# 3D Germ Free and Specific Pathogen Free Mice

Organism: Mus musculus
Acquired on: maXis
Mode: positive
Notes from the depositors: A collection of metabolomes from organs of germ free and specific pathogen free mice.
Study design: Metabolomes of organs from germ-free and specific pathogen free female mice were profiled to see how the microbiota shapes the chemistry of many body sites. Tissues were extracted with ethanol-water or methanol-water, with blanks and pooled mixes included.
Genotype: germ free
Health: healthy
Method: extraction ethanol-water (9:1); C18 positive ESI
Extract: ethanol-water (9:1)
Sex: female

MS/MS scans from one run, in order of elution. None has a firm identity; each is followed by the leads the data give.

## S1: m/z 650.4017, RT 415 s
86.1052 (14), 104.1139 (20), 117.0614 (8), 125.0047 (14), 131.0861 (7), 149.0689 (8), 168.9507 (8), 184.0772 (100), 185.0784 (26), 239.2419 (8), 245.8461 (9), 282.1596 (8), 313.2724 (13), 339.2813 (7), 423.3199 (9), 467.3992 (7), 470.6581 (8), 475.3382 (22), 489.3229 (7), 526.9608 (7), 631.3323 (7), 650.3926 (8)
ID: Best ion formula, uncertain: C32H61NO10P+. A better scan would help confirm this.

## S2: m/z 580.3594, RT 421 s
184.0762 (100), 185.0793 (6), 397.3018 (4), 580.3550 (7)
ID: Best ion formula, uncertain: C28H55NO9P+. Confidence 0.87.

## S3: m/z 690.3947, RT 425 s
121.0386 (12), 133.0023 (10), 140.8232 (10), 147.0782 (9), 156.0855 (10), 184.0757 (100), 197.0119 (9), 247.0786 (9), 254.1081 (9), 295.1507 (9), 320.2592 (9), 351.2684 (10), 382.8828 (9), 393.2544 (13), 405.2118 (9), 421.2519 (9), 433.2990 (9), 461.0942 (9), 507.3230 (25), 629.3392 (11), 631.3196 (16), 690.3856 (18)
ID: Tentatively the lipid PC 26:4;O3 (C34H60NO11P, [M+H]+). A better scan would help confirm this. Confidence 0.69.
Peak formulas, by exact mass: 320.2592: C20H34NO2+ | 351.2684: C25H35O+ | 393.2544: C23H38O3P+ | 421.2519: C24H38O4P+ | 507.3230: C29H48O5P+

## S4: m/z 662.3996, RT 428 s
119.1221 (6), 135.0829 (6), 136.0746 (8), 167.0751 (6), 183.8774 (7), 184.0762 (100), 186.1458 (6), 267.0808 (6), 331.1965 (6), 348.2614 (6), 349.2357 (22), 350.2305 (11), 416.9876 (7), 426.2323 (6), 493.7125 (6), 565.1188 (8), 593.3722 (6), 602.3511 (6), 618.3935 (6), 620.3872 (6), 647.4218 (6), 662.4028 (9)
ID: Best ion formula, uncertain: C33H61NO10P+. Confidence 0.61.
Peak formulas, by exact mass: 267.0808: C20H11O+ | 349.2357: C21H33O4+ | 662.4028: C33H61NO10P+ precursor

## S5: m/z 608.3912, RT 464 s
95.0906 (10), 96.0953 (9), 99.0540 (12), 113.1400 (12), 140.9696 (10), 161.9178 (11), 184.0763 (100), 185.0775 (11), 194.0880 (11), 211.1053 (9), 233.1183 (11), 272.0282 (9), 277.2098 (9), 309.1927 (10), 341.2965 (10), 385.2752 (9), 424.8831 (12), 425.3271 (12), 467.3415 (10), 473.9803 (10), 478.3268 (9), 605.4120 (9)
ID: Best ion formula, uncertain: C30H59NO9P+. Class: Glycerophospholipids. Confidence 0.60.
Peak formulas, by exact mass: 233.1183: C14H17O3+ | 309.1927: C17H27NO4+• | 425.3271: C25H45O5+ | 478.3268: C24H49NO6P+

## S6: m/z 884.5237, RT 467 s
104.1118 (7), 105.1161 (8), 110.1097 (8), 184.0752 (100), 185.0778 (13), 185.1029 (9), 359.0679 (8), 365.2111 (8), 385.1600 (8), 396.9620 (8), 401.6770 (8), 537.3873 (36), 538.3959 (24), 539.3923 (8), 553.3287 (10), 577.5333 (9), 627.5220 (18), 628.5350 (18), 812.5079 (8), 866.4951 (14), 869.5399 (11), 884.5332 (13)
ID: Best ion formula, uncertain: C46H79NO13P+. A better scan would help confirm this. Confidence 0.77.
Peak formulas, by exact mass: 359.0679: C18H16O6P+ | 365.2111: C24H29O3+ | 538.3959: C27H56NO9+ | 553.3287: C30H50O7P+ | 812.5079: C43H75NO11P+ | 866.4951: C46H75O13P+• | 884.5332: C46H79NO13P+ precursor

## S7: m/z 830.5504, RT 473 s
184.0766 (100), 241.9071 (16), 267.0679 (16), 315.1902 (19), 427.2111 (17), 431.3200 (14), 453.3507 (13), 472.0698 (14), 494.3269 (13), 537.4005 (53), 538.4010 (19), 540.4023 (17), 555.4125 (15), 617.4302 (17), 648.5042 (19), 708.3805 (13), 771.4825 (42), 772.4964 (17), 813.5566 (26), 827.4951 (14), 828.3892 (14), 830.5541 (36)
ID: Tentatively CCCCCCCCCCCCCCCC(=O)OCC(COP(=O)([O-])OCC[N+](C)(C)C)OC(=O)CCCC=CCC1C(O)CC(O)OC1C=CC(O)CCCCC or a related isomer (C44H82NO12P, [M+H-H2O]+).

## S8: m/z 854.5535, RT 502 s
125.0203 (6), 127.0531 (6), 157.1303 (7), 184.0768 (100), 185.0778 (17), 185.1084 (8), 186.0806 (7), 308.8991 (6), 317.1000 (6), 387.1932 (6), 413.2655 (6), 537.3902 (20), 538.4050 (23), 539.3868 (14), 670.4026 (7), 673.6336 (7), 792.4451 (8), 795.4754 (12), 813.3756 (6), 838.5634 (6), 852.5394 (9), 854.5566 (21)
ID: Likely formula C46H80NO11P ([M+H]+, ion C46H81NO11P+). Class: Glycerophospholipids. Confidence 0.83.
Chance of each structure for C46H80NO11P [M+H]+: PC(18:4(6Z,9Z,12Z,15Z)/PGF1alpha), CCC=CCC=CCC=CCC=CCCCCC(=O)OCC(COP(=O)([O-])OCC[N+](C)(C)C)OC(=O)CCCCCCC1C(O)CC(O)C1C=CC(O)CCCCC: 0.14 | CCCCCC=CCC=CCC=CCCCCCCC(=O)OC(COC(=O)CC=CCC1C(O)CC(O)C1C=CC(O)CCCCC)COP(=O)([O-])OCC[N+](C)(C)C: 0.08 | CCC=CCC(O)C=CC1C2CC(OO2)C1CC=CCCCC(=O)OC(COC(=O)CCCCCCCC=CCCCCCCCC)COP(=O)([O-])OCC[N+](C)(C)C: 0.06 | none of these: 0.72
Peak formulas, by exact mass: 413.2655: C19H42O7P+ | 537.3902: C28H58O7P+ | 538.4050: C31H57NO4P+ | 539.3868: C31H56O5P+ | 854.5566: C46H81NO11P+ precursor
